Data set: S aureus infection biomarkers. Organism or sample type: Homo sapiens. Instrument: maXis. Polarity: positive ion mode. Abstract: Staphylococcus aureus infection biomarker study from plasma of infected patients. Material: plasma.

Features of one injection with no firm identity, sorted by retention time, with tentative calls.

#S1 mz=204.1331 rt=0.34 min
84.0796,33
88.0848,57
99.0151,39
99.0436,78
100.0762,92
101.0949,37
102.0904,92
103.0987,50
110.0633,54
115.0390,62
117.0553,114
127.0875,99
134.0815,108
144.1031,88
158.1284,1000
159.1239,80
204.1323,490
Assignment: Best ion formula, uncertain: C8H18N3O3+. The call may need more than this one scan.
Peak assignments: 204.1323: precursor; 158.1284: C7H16N3O+ (loss of CH2O2); 134.0815: C5H12NO3+ (loss of C3H6N2); 127.0875: C6H11N2O+ (loss of C2H7NO2); 117.0553: C5H9O3+ (loss of C3H9N3); 115.0390: C5H7O3+ (loss of C3H11N3); 100.0762: C5H10NO+ (loss of C3H8N2O2); 99.0436: C5H7O2+ (loss of C3H11N3O)

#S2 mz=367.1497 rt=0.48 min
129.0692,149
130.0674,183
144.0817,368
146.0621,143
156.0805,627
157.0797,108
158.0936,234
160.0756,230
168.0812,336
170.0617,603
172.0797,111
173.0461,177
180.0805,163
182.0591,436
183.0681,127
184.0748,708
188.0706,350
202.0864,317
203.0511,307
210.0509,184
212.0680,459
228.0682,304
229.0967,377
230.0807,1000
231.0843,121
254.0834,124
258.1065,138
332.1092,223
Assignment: Small ions: 156.0805 C11H10N+, 129.0692 C10H9+. Formula: undetermined. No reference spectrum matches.

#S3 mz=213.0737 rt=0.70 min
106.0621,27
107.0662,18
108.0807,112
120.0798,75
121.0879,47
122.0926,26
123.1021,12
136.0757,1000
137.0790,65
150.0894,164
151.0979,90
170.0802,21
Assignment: Small ions: 136.0757 C8H10NO+, 108.0807 C7H10N+. Often a marker: 136.0757 (tyrosine immonium); isomers are possible. Formula: undetermined. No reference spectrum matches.

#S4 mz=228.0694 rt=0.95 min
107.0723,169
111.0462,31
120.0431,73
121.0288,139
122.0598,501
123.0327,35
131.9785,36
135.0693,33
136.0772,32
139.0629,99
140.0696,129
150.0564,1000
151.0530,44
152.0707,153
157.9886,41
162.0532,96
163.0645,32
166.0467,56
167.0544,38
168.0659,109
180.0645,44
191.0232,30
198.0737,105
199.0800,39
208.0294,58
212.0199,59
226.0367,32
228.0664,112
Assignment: Small ions: 168.0659 C8H10NO3+, 152.0707 C8H10NO2+. Formula: undetermined. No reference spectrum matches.

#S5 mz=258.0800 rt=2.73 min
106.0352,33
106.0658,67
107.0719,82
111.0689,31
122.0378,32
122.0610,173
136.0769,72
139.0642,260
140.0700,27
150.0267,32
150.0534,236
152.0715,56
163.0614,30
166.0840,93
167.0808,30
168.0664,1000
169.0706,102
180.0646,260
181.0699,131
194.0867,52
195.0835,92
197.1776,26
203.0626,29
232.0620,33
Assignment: Small ions: 168.0664 C8H10NO3+, 106.0658 C7H8N+. Formula: undetermined. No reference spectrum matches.

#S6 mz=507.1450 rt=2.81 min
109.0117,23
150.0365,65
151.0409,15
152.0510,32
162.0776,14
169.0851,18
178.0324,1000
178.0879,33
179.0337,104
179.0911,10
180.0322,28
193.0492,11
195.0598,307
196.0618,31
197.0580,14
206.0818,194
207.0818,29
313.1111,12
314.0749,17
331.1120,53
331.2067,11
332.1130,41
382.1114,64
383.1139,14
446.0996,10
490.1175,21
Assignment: Formula: undetermined. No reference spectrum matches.

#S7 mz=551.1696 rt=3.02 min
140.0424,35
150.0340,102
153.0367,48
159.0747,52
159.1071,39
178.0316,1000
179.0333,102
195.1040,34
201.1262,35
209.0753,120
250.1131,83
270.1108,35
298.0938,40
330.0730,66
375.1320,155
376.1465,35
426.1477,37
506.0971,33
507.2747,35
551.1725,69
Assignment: Tentative formulas, best first: C25H31N2O10S+ (89% of fragment height). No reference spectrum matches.

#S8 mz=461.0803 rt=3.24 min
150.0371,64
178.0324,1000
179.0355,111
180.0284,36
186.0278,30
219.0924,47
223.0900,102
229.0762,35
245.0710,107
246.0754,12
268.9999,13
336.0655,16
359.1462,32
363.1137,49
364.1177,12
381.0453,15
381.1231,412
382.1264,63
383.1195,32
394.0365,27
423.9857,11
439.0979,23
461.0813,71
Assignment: C19H22N2NaO6S2+; most likely C19H22N2O6S2 as [M+Na]+. No structure assigned. Another ion of the same compound would help confirm this.
Peak assignments: 461.0813: precursor; 381.1231: C19H22N2NaO3S+ (loss of SO3); 363.1137: C19H20N2NaO2S+ (loss of H2O4S); 223.0900: C11H15N2OS+; 150.0371: C8H8NS+

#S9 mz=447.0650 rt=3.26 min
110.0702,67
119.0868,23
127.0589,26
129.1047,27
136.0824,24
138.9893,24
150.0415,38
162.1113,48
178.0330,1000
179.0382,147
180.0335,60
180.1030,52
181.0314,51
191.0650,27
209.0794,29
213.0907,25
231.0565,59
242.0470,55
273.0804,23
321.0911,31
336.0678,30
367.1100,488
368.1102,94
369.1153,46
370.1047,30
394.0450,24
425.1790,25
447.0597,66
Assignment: C18H20N2NaO6S2+; most likely C18H20N2O6S2 as [M+Na]+. No structure assigned. Another ion of the same compound would help confirm this.
Peak assignments: 368.1102: C18H19NNaO6+ (loss of HNS2); 367.1100: C18H20N2NaO3S+ (loss of SO3); 242.0470: C8H13NNaO4S+; 181.0314: C9H9O2S+; 180.0335: C5H10NO4S+

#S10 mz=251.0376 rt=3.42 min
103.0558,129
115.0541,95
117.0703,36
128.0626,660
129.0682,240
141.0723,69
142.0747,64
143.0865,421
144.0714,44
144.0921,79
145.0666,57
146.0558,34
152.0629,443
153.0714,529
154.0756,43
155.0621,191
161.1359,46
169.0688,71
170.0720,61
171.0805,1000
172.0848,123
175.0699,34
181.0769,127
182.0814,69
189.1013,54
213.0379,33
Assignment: Neutral losses: SO3 to 171.0805. Small ions: 115.0541 C9H7+. Formula: undetermined. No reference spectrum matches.

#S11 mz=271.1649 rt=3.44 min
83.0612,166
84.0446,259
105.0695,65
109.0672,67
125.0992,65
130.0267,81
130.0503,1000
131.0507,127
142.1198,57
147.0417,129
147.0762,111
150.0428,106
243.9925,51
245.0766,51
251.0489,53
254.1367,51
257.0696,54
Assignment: Small ions: 147.0762 C5H11N2O3+, 130.0503 C5H8NO3+, 105.0695 C8H9+, 84.0446 C4H6NO+, 83.0612 C4H7N2+. Often a marker: 84.0446 (glutamate or glutamine fragment); isomers are possible. Formula: undetermined. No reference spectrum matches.

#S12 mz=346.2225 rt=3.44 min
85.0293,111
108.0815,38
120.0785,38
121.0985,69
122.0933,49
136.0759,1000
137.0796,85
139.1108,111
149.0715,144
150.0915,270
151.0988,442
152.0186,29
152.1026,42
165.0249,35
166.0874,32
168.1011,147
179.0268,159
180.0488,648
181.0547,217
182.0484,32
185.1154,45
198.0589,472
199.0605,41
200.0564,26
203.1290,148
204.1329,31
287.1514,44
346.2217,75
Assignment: Likely the lipid CAR 10:1;O2 (C17H31NO6, [M+H]+). This scan alone may not settle the call.
Peak assignments: 346.2217: precursor; 203.1290: C10H19O4+ (loss of C7H13NO2); 168.1011: C9H14NO2+ (loss of C8H18O4); 151.0988: C9H13NO+•; 150.0915: C9H12NO+ (loss of C8H20O5); 136.0759: C8H10NO+; 85.0293: C4H5O2+

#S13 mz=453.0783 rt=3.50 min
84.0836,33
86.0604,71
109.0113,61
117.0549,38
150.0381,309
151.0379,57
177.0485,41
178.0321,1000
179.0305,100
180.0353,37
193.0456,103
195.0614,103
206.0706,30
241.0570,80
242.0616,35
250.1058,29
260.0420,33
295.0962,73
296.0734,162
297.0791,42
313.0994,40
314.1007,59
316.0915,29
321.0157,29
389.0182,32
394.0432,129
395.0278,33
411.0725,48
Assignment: C19H21N2O7S2+; most likely C19H20N2O7S2 as [M+H]+. No structure assigned.
Ranked candidates for C19H20N2O7S2 [M+H]+: CC(=O)OC1C(=O)N(CCN)c2ccccc2SC1c1ccc(OS(=O)(=O)O)cc1 (in silico), p=20%; something else, p=80%
Peak assignments: 394.0432: C17H16NO6S2+ (loss of C2H5NO); 313.0994: C17H17N2O2S+ (loss of C2H4O5S); 296.0734: C17H14NO2S+ (loss of C2H7NO5S); 178.0321: C9H8NOS+; 177.0485: C9H9N2S+; 150.0381: C8H8NS+; 109.0113: C6H5S+; 86.0604: C4H8NO+

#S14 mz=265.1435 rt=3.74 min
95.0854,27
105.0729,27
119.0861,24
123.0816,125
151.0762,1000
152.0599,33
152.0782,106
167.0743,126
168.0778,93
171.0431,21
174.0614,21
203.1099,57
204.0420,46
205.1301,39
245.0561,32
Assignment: Small ions: 151.0762 C9H11O2+. Tentative formulas, best first: C15H21O4+ (39% of fragment height). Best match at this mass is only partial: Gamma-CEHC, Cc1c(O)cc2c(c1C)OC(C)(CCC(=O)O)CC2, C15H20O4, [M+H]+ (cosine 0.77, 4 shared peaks).

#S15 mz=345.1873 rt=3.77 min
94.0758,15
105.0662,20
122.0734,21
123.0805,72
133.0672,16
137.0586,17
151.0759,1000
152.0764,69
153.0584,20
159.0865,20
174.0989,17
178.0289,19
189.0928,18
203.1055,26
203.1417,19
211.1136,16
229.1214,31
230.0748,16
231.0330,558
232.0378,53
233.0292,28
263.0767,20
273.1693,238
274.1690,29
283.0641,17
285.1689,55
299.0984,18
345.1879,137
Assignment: C15H30NaO7+; most likely C15H30O7 as [M+Na]+. No structure assigned. This scan alone may not settle the call.
Ranked candidates for C15H30O7 [M+Na]+: CC(O)COC(C)COC(C)COC(C)COCCC(=O)O, p=18%; CC(O)COC(C)COC(C)COC(C)COC(C)C(=O)O (in silico), p=10%; CCCCOCCOCCOCCOCCOCCC(=O)O, p=6%; something else, p=66%
Peak assignments: 345.1879: precursor; 273.1693: C14H25O5+ (loss of CH5NaO2); 151.0759: C9H11O2+ (loss of C6H19NaO5); 123.0805: C8H11O+

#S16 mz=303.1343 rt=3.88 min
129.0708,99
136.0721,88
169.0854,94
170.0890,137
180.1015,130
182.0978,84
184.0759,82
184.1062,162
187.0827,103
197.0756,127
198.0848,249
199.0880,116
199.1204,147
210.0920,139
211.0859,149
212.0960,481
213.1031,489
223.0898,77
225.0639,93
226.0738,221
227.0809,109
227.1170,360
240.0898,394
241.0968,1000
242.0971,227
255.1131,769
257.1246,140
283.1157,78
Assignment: Best ion formula, uncertain: C16H19N2O4+.
Peak assignments: 255.1131: C15H15N2O2+ (loss of CH4O2); 241.0968: C14H13N2O2+ (loss of C2H6O2); 240.0898: C14H12N2O2+•; 227.1170: C14H15N2O+ (loss of C2H4O3); 227.0809: C13H11N2O2+ (loss of C3H8O2); 226.0738: C13H10N2O2+•; 213.1031: C13H13N2O+ (loss of C3H6O3); 211.0859: C13H11N2O+ (loss of C3H8O3); 210.0920: C14H12NO+ (loss of C2H7NO3); 184.0759: C12H10NO+ (loss of C4H9NO3); 180.1015: C10H14NO2+ (loss of C6H5NO2); 169.0854: C9H13O3+ (loss of C7H6N2O); 129.0708: C10H9+ (loss of C6H10N2O4)

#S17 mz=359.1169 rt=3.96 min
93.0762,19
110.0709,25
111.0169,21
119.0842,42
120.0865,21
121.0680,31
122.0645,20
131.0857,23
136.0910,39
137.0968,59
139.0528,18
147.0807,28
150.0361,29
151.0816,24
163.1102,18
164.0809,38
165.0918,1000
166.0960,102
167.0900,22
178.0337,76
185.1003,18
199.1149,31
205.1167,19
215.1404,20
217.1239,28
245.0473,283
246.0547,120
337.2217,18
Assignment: Tentatively Cc1c(C)c2c(c(C)c1OS(=O)(=O)O)CCC(C)(CCC(=O)O)O2 (C16H22O7S, [M+H]+).
Ranked candidates for C16H22O7S [M+H]+: Cc1c(C)c2c(c(C)c1OS(=O)(=O)O)CCC(C)(CCC(=O)O)O2, p=58%; Cc1c(C)c(OS(=O)(=O)O)c(C)c(CCC2(C)CCC(=O)O2)c1O, p=8%; something else, p=34%
Peak assignments: 246.0547: C10H14O5S+•; 245.0473: C10H13O5S+ (loss of C6H10O2); 165.0918: C10H13O2+ (loss of C6H10O5S); 137.0968: C9H13O+

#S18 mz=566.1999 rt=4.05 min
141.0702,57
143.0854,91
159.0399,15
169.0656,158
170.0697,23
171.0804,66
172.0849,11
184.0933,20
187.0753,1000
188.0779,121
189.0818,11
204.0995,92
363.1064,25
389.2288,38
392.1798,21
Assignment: Small ions: 143.0854 C11H11+, 141.0702 C11H9+. Formula: undetermined. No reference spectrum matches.

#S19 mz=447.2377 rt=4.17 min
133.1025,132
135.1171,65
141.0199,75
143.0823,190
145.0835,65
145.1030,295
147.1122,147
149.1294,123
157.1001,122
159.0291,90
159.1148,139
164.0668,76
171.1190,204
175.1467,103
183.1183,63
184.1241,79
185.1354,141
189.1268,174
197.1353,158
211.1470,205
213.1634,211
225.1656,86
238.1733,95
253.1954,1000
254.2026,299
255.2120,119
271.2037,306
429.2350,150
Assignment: The ion is C25H35O7+.
